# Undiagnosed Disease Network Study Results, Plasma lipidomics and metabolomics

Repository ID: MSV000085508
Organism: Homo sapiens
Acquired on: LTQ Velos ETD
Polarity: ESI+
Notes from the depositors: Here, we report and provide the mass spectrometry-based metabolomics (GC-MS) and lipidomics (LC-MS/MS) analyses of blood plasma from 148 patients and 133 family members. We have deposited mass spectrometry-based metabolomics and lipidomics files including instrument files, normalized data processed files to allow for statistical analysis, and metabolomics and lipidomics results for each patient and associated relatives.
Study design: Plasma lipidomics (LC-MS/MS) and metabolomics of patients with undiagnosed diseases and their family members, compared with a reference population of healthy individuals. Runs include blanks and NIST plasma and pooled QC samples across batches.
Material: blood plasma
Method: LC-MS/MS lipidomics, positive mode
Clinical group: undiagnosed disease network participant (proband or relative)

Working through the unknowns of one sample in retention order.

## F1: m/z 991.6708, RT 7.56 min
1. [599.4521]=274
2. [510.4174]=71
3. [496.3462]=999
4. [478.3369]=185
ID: Ion formula C48H101N2O14P2+; adduct and structure open. A better scan would help confirm this.
Assigned peaks: m/z 510.4174 C30H56NO5+ | m/z 599.4521 C34H63O8+

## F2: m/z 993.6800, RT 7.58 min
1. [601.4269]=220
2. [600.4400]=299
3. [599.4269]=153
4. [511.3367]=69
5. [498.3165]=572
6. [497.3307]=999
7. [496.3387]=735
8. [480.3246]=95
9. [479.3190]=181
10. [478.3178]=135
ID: Tentative composition C48H101N2O14P2+. What was isolated is the M+2 isotope of that ion.

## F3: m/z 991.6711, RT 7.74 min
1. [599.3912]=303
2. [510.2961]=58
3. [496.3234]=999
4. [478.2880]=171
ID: Ion formula C48H101N2O14P2+; adduct and structure open. A better scan would help confirm this.
Assigned peaks: m/z 510.2961 C20H50NO9P2+ | m/z 599.3912 C29H60O10P+

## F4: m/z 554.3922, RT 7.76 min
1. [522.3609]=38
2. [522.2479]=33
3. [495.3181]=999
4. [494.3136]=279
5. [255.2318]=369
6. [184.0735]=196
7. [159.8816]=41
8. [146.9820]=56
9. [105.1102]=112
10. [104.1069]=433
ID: Tentative composition C26H57N3O7P+. A better scan would help confirm this.
Assigned peaks: m/z 104.1069 C5H14NO+ | m/z 184.0735 C5H15NO4P+ | m/z 255.2318 C16H31O2+ | m/z 495.3181 C23H48N2O7P+

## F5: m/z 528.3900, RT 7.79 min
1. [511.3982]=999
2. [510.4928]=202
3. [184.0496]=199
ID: Tentative composition C29H54NO7+. A better scan would help confirm this. Some main peaks are unassigned, so the spectrum may be mixed.

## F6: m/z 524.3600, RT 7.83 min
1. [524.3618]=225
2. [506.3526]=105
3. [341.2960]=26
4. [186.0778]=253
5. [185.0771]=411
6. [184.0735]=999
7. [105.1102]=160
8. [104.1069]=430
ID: Tentative composition C26H53NO7P+. What was isolated is the M+2 isotope of that ion.

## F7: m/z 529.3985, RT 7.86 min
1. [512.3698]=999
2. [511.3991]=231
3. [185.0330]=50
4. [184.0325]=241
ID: Tentative composition C32H53N2O4+. A better scan would help confirm this.

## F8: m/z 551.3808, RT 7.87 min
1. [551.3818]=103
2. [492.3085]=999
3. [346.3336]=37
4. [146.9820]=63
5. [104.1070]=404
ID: Precursor loses C3H9N to 492.3085. Fragments with one fitting formula: 104.1070 C5H14NO+. Formula: undetermined. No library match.

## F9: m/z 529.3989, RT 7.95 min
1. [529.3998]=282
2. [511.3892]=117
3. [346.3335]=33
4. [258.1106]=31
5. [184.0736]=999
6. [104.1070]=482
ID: Precursor loses H2O to 511.3892. Fragments with one fitting formula: 104.1070 C5H14NO+. Formula: undetermined. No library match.

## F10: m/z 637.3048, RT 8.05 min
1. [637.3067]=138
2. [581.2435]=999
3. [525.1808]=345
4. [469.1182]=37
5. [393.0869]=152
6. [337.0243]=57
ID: Tentative composition C33H51O8P2+. This ion alone may not settle the call.
Assigned peaks: m/z 337.0243 C11H15O8P2+ | m/z 393.0869 C15H23O8P2+ | m/z 525.1808 C25H35O8P2+ | m/z 581.2435 C29H43O8P2+ | m/z 637.3067 C33H51O8P2+ precursor

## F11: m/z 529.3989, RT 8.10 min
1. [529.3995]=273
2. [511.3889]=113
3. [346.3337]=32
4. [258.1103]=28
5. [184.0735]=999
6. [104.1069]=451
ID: Precursor loses H2O to 511.3889. Ranked ion formulas (unconfirmed): C32H53N2O4+, score 0.83; C25H58N2O7P+, score 0.15. Top candidate: [M+H]+ of C32H52N2O4. Assuming C32H53N2O4+: fragment formulas: 511.3889 C32H51N2O3+, 104.1069 C5H14NO+. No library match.

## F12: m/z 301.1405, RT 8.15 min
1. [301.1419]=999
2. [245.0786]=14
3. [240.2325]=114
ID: Ion formula C16H22NaO4+; adduct and structure open. This ion alone may not settle the call.

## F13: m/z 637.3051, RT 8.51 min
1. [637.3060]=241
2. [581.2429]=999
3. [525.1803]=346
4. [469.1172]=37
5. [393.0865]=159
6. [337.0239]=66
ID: Tentatively CC(C)(C)c1ccc(OP2(=O)OCC3(CO2)COP(=O)(Oc2ccc(C(C)(C)C)cc2C(C)(C)C)OC3)c(C(C)(C)C)c1 (C33H50O8P2, [M+H]+). A better scan would help confirm this.
Structure candidates for C33H50O8P2 [M+H]+, most likely first: 0.60 CC(C)(C)c1ccc(OP2(=O)OCC3(CO2)COP(=O)(Oc2ccc(C(C)(C)C)cc2C(C)(C)C)OC3)c(C(C)(C)C)c1 | 0.40 not listed
Assigned peaks: m/z 337.0239 C11H15O8P2+ | m/z 393.0865 C15H23O8P2+ | m/z 525.1803 C25H35O8P2+ | m/z 581.2429 C29H43O8P2+ | m/z 637.3060 C33H51O8P2+ precursor

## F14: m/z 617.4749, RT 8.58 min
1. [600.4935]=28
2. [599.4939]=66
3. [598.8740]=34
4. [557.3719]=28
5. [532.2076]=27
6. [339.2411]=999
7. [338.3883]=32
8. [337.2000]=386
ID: Tentative composition C36H66NaO6+. A better scan would help confirm this.

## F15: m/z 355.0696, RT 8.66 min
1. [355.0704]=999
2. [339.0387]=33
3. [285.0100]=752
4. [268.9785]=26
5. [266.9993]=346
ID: Likely siloxane background ion.

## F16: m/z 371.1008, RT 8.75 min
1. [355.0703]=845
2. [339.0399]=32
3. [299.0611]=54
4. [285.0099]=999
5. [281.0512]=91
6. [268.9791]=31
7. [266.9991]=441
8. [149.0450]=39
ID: Likely siloxane background ion. A better scan would help confirm this.

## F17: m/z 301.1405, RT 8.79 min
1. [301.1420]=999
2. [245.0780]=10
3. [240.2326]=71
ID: Ion formula C16H22NaO4+; adduct and structure open. This ion alone may not settle the call.

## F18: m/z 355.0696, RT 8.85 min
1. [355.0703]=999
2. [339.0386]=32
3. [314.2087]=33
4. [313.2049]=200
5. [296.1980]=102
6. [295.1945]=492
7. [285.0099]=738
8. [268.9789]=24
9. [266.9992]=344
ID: Likely siloxane background ion.

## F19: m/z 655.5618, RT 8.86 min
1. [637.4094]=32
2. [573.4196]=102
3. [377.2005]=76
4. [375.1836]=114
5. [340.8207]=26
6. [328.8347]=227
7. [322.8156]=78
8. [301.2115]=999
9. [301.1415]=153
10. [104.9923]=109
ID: Tentative composition C38H75N2O6+. A better scan would help confirm this.
Assigned peaks: m/z 301.2115 C15H29N2O4+

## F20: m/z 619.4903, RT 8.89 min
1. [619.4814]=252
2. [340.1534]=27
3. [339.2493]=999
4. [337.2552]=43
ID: Tentative composition C36H68NaO6+. A better scan would help confirm this.

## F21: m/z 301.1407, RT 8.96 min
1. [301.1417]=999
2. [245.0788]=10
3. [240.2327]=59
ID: Tentative composition C16H22NaO4+. A better scan would help confirm this.

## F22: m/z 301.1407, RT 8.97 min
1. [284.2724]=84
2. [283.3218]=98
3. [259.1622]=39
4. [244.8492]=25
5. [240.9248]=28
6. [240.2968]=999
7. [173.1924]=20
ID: Tentative composition C16H22NaO4+. A better scan would help confirm this. Some main peaks are unassigned, so the spectrum may be mixed.

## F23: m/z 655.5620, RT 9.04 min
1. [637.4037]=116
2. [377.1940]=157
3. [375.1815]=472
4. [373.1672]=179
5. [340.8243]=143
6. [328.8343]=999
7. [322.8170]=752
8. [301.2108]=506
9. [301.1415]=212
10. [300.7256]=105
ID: Tentative composition C38H75N2O6+. A better scan would help confirm this.

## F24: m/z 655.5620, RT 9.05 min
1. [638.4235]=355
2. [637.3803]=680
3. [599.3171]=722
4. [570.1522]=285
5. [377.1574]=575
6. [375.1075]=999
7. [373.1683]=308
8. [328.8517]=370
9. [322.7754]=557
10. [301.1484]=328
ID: Tentative composition C38H75N2O6+. A better scan would help confirm this.

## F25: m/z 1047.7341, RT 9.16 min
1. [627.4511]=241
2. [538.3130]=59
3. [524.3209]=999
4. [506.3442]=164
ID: Ion formula C52H109N2O14P2+; adduct and structure open. A better scan would help confirm this. Some main peaks are unassigned, so the spectrum may be mixed.

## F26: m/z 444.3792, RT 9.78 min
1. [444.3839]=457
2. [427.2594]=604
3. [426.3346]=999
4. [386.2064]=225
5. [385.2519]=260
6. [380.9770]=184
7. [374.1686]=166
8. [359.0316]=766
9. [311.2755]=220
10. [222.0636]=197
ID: Tentative composition C24H50N3O4+. A better scan would help confirm this. Some main peaks are unassigned, so the spectrum may be mixed.

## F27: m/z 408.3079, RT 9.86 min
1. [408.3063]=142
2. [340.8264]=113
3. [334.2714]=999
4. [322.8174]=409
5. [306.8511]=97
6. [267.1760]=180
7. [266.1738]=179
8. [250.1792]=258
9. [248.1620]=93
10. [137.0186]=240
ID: Tentative composition C22H43NNaO4+. This ion alone may not settle the call.

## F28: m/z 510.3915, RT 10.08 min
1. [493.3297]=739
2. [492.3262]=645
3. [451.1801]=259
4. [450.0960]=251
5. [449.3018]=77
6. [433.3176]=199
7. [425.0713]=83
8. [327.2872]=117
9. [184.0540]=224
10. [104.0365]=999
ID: Ion formula C26H57NO6P+; adduct and structure open. A better scan would help confirm this. Some main peaks are unassigned, so the spectrum may be mixed.

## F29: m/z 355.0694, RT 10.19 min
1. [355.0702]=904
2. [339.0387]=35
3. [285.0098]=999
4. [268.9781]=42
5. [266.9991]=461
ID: Likely siloxane background ion.

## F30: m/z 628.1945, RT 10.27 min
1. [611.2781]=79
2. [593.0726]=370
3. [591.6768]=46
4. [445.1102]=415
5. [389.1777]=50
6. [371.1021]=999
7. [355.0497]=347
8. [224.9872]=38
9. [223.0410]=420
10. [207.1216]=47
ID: Ranked ion formulas (unconfirmed): C30H34N3O10S+, score 0.08. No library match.
